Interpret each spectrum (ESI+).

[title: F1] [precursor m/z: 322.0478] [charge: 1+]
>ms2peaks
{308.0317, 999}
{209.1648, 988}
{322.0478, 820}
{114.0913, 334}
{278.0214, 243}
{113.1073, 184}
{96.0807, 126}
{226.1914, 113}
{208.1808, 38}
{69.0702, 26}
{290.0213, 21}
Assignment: Low-mass fragments fit 113.1073 C6H13N2+, 96.0807 C6H10N+. No formula scored well. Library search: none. tR 2.5 min.

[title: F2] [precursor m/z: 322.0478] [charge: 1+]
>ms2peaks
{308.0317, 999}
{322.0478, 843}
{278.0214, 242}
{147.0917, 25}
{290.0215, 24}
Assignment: Ranked ion formulas (unconfirmed): C15H13ClNO5+ 0.10. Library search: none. tR 2.7 min.

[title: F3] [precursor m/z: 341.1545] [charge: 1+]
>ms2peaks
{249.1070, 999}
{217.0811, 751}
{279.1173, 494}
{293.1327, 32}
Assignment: C11H22N6NaO5+; most likely C11H22N6O5 as [M+Na]+. No structure assigned. Confidence 0.77. tR 3.0 min.
Candidates for C11H22N6O5 [M+Na]+, with the chance of each: COCNc1nc(N(CO)COC)nc(N(CO)COC)n1 0.20 | COCN(CO)c1nc(NCO)nc(N(COC)COC)n1 0.17 | other 0.63

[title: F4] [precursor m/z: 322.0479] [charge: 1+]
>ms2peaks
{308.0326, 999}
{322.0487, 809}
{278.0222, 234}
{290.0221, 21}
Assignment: Ranked ion formulas (unconfirmed): C16H13KNO4+ 0.11. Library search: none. tR 3.1 min.

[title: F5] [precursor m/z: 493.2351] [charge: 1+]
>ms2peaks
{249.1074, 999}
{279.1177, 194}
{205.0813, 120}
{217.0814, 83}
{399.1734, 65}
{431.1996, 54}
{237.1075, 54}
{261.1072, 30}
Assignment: Ranked ion formulas (unconfirmed): C25H37N2O6S+ 0.14. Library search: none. tR 3.2 min.

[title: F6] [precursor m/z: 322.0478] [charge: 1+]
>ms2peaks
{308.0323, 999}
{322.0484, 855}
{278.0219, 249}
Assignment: Ranked ion formulas (unconfirmed): C14H13NO6P+ 0.11; C15H13ClNO5+ 0.09. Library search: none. tR 3.2 min.

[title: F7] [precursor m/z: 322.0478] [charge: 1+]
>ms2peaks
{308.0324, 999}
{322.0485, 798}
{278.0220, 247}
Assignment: Ranked ion formulas (unconfirmed): C14H13NO6P+ 0.16; C15H13ClNO5+ 0.09. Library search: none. tR 3.4 min.

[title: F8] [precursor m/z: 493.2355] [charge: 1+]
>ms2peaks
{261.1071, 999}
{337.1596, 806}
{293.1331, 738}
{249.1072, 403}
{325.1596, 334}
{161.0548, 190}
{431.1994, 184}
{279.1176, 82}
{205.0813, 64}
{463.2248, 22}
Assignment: Ranked ion formulas (unconfirmed): C25H37N2O6S+ 0.13. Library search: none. tR 3.5 min.

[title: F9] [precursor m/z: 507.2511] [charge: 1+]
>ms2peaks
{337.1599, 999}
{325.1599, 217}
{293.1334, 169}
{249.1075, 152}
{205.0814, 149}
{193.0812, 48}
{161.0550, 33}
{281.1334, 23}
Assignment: Ranked ion formulas (unconfirmed): C26H39N2O6S+ 0.15. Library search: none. tR 3.8 min.

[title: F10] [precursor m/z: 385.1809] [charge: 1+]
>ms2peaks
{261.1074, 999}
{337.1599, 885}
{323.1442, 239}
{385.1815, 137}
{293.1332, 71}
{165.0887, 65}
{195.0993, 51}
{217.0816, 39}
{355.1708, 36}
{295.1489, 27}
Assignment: Tentative composition C13H26N6NaO6+. Confidence 0.67. tR 3.9 min.
Candidates for C13H26N6O6 [M+Na]+, with the chance of each: COCN(COC)c1nc(N(CO)CO)nc(N(COC)COC)n1 0.32 | COCN(CO)c1nc(N(CO)COC)nc(N(COC)COC)n1 0.12 | other 0.56

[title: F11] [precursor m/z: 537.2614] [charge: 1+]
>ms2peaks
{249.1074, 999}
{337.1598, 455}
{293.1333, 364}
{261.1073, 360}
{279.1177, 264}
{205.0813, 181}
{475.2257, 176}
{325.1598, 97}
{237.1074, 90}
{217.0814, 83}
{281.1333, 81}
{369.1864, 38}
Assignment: Ranked ion formulas (unconfirmed): C27H41N2O7S+ 0.09. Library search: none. tR 4.0 min.

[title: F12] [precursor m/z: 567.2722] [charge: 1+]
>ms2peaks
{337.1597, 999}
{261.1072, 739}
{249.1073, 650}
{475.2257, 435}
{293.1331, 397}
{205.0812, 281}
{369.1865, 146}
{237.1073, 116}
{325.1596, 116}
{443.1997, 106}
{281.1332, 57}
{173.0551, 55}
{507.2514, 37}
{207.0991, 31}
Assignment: Low-mass fragments fit 173.0551 C6H9N2O4+. Ranked ion formulas (unconfirmed): C28H43N2O8S+ 0.09. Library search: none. tR 4.0 min.

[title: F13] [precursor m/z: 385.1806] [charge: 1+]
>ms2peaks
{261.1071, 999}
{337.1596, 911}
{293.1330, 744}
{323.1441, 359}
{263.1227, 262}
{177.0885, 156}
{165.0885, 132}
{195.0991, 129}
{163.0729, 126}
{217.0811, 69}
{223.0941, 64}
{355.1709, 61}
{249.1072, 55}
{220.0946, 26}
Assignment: C13H26N6NaO6+; most likely C13H26N6O6 as [M+Na]+. No structure assigned. A better scan would help confirm this. Confidence 0.83. tR 4.2 min.
Candidates for C13H26N6O6 [M+Na]+, with the chance of each: COCN(CO)c1nc(N(CO)COC)nc(N(COC)COC)n1 0.43 | COCN(COC)c1nc(N(CO)CO)nc(N(COC)COC)n1 0.08 | other 0.49

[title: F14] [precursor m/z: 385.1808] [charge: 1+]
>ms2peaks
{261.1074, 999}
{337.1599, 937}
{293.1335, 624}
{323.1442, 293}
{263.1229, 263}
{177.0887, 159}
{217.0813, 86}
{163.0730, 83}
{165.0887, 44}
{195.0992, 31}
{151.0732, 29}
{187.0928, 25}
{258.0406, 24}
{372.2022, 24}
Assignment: Tentative composition C13H26N6NaO6+. Confidence 0.67. tR 4.4 min.
Candidates for C13H26N6O6 [M+Na]+, with the chance of each: COCN(COC)c1nc(N(CO)CO)nc(N(COC)COC)n1 0.31 | COCN(CO)c1nc(N(CO)COC)nc(N(COC)COC)n1 0.12 | other 0.57

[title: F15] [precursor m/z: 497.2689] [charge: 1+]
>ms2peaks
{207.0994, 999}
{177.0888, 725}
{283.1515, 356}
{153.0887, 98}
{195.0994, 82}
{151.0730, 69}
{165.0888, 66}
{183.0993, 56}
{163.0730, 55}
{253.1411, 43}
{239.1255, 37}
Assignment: Ranked ion formulas (unconfirmed): C28H42NaO4S+ 0.12. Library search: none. tR 4.4 min.

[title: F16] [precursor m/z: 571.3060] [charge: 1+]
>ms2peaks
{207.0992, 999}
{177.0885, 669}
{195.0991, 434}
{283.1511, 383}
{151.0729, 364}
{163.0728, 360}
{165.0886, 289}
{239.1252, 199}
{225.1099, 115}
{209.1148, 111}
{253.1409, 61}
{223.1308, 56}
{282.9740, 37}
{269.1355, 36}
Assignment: Ranked ion formulas (unconfirmed): C27H48NaO11+ 0.10. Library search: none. tR 5.1 min.

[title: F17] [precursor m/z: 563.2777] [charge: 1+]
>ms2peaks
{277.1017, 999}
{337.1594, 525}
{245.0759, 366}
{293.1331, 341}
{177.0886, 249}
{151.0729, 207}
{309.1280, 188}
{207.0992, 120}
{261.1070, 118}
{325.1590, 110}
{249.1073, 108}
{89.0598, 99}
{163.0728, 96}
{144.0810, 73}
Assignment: Low-mass fragments fit 144.0810 C10H10N+, 89.0598 C4H9O2+. No formula scored well. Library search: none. tR 5.4 min.

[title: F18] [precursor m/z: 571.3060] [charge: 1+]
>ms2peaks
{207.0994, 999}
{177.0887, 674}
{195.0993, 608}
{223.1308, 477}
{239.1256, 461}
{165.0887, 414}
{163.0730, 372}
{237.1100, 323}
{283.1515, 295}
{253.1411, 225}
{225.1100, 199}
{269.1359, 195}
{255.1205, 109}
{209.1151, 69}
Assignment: Ranked ion formulas (unconfirmed): C27H48NaO11+ 0.09. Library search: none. tR 5.7 min.

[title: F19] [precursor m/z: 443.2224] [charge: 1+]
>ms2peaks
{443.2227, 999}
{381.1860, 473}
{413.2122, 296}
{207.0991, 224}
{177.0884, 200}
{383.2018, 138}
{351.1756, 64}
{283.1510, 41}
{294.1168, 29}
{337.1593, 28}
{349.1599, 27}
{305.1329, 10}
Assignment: Losses from the precursor: CH2O to 413.2122, C2H4O2 to 383.2018. Tentatively COCOCN(COC)c1nc(N(COC)COC)nc(N(COC)COC)n1 or a related isomer (C16H32N6O7, [M+Na]+). Class: Organonitrogen compounds. Confidence 0.51. tR 5.7 min.
Candidates for C16H32N6O7 [M+Na]+, with the chance of each: COCOCN(COC)c1nc(N(COC)COC)nc(N(COC)COC)n1 0.27 | COCN(COC)c1nc(N(COC)COC)nc(N(COC)COCCO)n1 (in silico) 0.12 | other 0.61

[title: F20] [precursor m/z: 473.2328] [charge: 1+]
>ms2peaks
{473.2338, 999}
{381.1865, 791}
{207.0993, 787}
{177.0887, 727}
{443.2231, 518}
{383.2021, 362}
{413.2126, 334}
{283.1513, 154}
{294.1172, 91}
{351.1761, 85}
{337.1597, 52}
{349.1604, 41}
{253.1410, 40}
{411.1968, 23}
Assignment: Losses from the precursor: CH2O to 443.2231, C2H4O2 to 413.2126. Tentative composition C17H34N6NaO8+. Confidence 0.67. tR 5.8 min.

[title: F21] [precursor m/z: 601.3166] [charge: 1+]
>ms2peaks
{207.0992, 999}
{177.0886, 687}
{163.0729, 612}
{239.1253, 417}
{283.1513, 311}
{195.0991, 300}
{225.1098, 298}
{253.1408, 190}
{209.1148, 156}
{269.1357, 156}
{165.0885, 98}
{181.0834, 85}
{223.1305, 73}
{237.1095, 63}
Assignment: Ranked ion formulas (unconfirmed): C28H50NaO12+ 0.09. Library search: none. tR 5.9 min.

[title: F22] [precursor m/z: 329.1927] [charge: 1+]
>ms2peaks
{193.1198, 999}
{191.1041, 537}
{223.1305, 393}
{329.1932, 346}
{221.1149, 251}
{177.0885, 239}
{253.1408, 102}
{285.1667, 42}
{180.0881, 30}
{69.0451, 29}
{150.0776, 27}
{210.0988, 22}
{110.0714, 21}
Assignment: No formula scored well. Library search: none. tR 5.9 min.

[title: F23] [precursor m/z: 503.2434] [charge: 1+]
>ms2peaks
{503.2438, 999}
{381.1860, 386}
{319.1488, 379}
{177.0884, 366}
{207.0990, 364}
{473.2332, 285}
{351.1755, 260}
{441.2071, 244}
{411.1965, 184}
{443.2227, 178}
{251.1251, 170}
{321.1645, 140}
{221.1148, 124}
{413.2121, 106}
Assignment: Losses from the precursor: CH2O to 473.2332, C2H4O2 to 443.2227. No formula scored well. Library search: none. tR 6.2 min.

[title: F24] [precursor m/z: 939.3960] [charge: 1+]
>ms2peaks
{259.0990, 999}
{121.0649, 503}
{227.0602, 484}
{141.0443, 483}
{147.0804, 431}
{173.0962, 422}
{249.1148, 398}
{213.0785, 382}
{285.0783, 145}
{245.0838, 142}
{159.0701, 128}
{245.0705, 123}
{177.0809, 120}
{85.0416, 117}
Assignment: Low-mass fragments fit 141.0443 C9H5N2+, 121.0649 C8H9O+. No formula scored well. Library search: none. tR 6.2 min.

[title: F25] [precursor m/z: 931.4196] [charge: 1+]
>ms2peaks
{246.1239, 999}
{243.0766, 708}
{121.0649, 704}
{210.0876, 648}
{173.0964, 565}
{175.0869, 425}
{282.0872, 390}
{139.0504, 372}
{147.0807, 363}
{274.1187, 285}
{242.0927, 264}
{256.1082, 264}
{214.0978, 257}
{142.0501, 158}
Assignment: Tentative composition C46H59N8O13+. Confidence 0.59. tR 6.4 min.

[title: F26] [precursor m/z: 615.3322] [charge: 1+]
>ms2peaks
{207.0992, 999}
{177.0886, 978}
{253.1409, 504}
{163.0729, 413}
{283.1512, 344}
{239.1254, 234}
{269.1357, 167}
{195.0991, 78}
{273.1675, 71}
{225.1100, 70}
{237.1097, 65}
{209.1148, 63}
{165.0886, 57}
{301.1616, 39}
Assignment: Ranked ion formulas (unconfirmed): C29H52NaO12+ 0.09. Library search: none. tR 6.6 min.

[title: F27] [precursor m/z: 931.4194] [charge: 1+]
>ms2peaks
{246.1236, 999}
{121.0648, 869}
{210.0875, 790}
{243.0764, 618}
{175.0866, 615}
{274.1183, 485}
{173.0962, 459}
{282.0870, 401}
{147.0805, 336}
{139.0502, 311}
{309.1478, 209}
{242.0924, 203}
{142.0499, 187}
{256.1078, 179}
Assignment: Tentative composition C46H59N8O13+. Confidence 0.59. tR 6.6 min.

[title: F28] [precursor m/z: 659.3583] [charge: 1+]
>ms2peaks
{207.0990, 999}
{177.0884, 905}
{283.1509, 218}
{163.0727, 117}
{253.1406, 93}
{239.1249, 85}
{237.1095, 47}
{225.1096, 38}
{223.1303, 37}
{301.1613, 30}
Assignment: Ranked ion formulas (unconfirmed): C35H56NaO8S+ 0.20; C38H52NaO8+ 0.11. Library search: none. tR 6.8 min.

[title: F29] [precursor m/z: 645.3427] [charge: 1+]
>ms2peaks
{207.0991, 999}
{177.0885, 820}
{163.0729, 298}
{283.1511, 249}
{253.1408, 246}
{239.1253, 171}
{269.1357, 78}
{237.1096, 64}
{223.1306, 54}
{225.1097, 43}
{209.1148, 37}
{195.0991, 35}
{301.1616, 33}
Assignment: Ranked ion formulas (unconfirmed): C30H54NaO13+ 0.09. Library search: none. tR 6.8 min.

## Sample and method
Organism or sample type: Methylobacter tundripaludum
MS platform: Q-Exactive
Preparation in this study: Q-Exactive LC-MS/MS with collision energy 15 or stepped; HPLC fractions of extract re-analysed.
Sample metadata: genotype: knockout
Title: Methylobacter Natural Product Discovery
